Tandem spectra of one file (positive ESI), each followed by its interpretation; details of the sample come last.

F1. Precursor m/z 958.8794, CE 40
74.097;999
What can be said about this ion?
Tentative composition C61H116NO6+. Estimated probability 0.60. Eluted at 16.4 min.

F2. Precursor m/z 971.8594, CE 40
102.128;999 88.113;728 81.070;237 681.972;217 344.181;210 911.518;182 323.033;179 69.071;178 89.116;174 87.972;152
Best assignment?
Small ions: 102.128 C6H16N+, 88.113 C5H14N+, 81.070 C6H9+, 69.071 C5H9+. The spectrum may be mixed. Eluted at 16.5 min.

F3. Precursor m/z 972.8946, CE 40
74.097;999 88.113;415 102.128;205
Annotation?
Tentative composition C62H118NO6+. Class: Glycerolipids. Estimated probability 0.86. Eluted at 16.5 min.

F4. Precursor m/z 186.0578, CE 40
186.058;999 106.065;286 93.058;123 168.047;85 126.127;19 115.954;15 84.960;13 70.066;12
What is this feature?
Ion C8H12NO2S+, likely [M+H]+ of C8H11NO2S; structure open. This scan alone may not settle the call. Estimated probability 0.75. Eluted at 16.6 min.
Assigned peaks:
- m/z 186.058 C8H12NO2S+ (precursor)
- m/z 168.047 C8H10NOS+ (loss of H2O)
- m/z 106.065 C7H8N+ (loss of CH4O2S)
- m/z 93.058 C6H7N+•
- m/z 70.066 C4H8N+

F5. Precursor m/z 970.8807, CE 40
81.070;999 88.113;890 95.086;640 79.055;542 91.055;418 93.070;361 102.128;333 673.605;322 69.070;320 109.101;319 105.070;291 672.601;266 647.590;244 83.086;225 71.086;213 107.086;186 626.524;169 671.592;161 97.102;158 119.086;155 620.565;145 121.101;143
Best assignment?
Tentative composition C62H116NO6+. Estimated probability 0.74. Eluted at 16.6 min.
Assigned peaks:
- m/z 673.605 C43H79NO4+•
- m/z 647.590 C41H77NO4+•
- m/z 620.565 C39H74NO4+
- m/z 121.101 C9H13+
- m/z 119.086 C9H11+
- m/z 109.101 C8H13+
- m/z 107.086 C8H11+
- m/z 105.070 C8H9+
- m/z 97.102 C7H13+
- m/z 95.086 C7H11+
- m/z 93.070 C7H9+
- m/z 91.055 C7H7+
- m/z 83.086 C6H11+
- m/z 81.070 C6H9+
- m/z 79.055 C6H7+
- m/z 71.086 C5H11+
- m/z 69.070 C5H9+

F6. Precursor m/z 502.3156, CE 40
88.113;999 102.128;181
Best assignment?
Tentative composition C29H44NO6+. This spectrum alone may not be enough to confirm it. Estimated probability 0.76. The spectrum may be mixed. Eluted at 16.7 min.

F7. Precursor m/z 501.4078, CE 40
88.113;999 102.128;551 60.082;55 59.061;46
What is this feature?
Tentative composition C24H57N2O8+. This ion alone may not settle the call. Estimated probability 0.66. Eluted at 16.7 min.
Assigned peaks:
- m/z 102.128 C6H16N+
- m/z 88.113 C5H14N+
- m/z 60.082 C3H10N+
- m/z 59.061 C2H7N2+

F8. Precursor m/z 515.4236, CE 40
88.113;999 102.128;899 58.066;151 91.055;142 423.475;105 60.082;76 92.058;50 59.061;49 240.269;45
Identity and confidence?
Small ions: 102.128 C6H16N+, 91.055 C7H7+, 88.113 C5H14N+, 60.082 C3H10N+, 58.066 C3H8N+. Formula candidates: C29H59N2O3S+, score 0.37. Eluted at 16.7 min.

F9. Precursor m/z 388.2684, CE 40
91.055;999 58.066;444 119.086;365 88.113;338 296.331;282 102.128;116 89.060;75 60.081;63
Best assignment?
Formula candidates: C20H38NO6+, score 0.82. If C20H38NO6+: fragments: 119.086 C9H11+, 102.128 C6H16N+, 91.055 C7H7+, 89.060 C4H9O2+, 88.113 C5H14N+, 60.081 C3H10N+, 58.066 C3H8N+. The spectrum may be mixed. Eluted at 16.7 min.

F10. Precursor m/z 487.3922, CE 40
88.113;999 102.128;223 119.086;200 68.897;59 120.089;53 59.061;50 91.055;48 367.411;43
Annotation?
Small ions: 119.086 C9H11+, 102.128 C6H16N+, 88.113 C5H14N+. Formula candidates: C27H55N2O3S+, score 0.33. Eluted at 16.8 min.

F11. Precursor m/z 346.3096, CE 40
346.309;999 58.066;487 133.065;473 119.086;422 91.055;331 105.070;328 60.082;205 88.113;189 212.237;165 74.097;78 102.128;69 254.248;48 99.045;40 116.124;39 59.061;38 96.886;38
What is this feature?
Formula candidates: C23H40NO+, score 0.93. Top candidate: [M+H]+ of C23H39NO. If C23H40NO+: assigned ions: 254.248 C16H32NO+, 212.237 C14H30N+, 133.065 C9H9O+, 119.086 C9H11+, 105.070 C8H9+, 102.128 C6H16N+, 91.055 C7H7+, 88.113 C5H14N+, 74.097 C4H12N+, 60.082 C3H10N+, 58.066 C3H8N+. The spectrum may be mixed. Eluted at 16.8 min.

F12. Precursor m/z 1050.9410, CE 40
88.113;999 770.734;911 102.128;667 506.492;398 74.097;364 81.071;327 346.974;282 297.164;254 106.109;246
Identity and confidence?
Tentative composition C68H124NO6+. This scan alone may not settle the call. Estimated probability 0.70. Eluted at 16.8 min.
Assigned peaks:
- m/z 506.492 C33H64NO2+
- m/z 297.164 C23H21+
- m/z 81.071 C6H9+

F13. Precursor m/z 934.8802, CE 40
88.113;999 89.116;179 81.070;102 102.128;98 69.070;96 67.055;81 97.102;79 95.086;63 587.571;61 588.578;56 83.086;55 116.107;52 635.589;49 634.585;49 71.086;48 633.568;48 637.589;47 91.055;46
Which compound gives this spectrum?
Tentative composition C59H116NO6+. Estimated probability 0.61. Eluted at 16.8 min.
Assigned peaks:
- m/z 97.102 C7H13+
- m/z 95.086 C7H11+
- m/z 91.055 C7H7+
- m/z 83.086 C6H11+
- m/z 81.070 C6H9+
- m/z 71.086 C5H11+
- m/z 69.070 C5H9+
- m/z 67.055 C5H7+

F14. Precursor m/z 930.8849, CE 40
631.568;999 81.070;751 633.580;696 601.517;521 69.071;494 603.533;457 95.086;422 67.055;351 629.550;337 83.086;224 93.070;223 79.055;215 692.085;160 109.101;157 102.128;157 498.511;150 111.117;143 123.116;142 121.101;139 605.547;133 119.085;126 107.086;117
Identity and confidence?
Small ions: 123.116 C9H15+, 121.101 C9H13+, 111.117 C8H15+, 109.101 C8H13+, 107.086 C8H11+, 102.128 C6H16N+, 95.086 C7H11+, 93.070 C7H9+, 83.086 C6H11+, 81.070 C6H9+, 79.055 C6H7+, 69.071 C5H9+, 67.055 C5H7+. Eluted at 16.8 min.

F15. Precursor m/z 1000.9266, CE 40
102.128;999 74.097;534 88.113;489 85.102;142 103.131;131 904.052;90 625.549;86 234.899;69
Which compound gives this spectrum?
Tentative composition C64H122NO6+. Estimated probability 0.72. Eluted at 16.8 min.
Assigned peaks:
- m/z 85.102 C6H13+

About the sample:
Source: Mus musculus
MS platform: Thermo Q Exactive Plus Orbitrap
Time: 2 weeks post-surgery
Genotype: Fgf21 floxed control (wild type)
Method: positive ion mode, reversed phase C18
Treatment: transverse aortic constriction
Material: heart
This injection: sample source: Heart
Study: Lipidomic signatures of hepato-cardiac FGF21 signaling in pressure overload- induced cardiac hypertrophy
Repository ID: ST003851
